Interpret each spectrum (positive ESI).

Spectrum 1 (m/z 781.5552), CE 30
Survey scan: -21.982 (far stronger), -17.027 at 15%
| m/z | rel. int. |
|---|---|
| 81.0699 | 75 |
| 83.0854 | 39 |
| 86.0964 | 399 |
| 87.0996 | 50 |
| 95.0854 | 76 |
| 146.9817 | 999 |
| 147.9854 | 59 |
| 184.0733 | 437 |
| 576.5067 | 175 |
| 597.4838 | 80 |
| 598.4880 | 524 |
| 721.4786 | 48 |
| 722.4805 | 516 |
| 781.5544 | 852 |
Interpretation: [M+Na]+ of PC 34:2, C42H80NO8P. The selected precursor is its M+1 isotope peak. Retention 297 s.

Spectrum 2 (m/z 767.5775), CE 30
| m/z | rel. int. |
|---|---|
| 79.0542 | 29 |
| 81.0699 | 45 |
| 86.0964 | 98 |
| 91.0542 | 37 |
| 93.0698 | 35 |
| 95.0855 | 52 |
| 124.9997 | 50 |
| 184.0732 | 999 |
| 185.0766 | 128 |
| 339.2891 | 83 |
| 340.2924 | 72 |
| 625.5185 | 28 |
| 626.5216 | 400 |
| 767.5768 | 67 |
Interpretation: Ion formula C44H81NO7P+; adduct and structure open. Likely class: Glycerophospholipids. The selected precursor is its M+1 isotope peak. The spectrum may be mixed. Retention 303 s.

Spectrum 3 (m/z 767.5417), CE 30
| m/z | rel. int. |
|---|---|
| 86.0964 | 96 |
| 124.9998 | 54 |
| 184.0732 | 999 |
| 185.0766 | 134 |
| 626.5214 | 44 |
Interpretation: Ion formula C43H77NO8P+; adduct and structure open. Likely class: Glycerophospholipids. The selected precursor is its M+1 isotope peak. The spectrum may be mixed. Retention 306 s.

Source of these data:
Organism: Homo sapiens
MS platform: Thermo Q Exactive HF hybrid Orbitrap
Material: iPSC-derived cardiomyocytes
Method: reversed phase C18, positive mode
Genotype: HADHA mutant
Treatment: fatty acid supplementation
Time: 12 days
Mass range: lowmz
Project: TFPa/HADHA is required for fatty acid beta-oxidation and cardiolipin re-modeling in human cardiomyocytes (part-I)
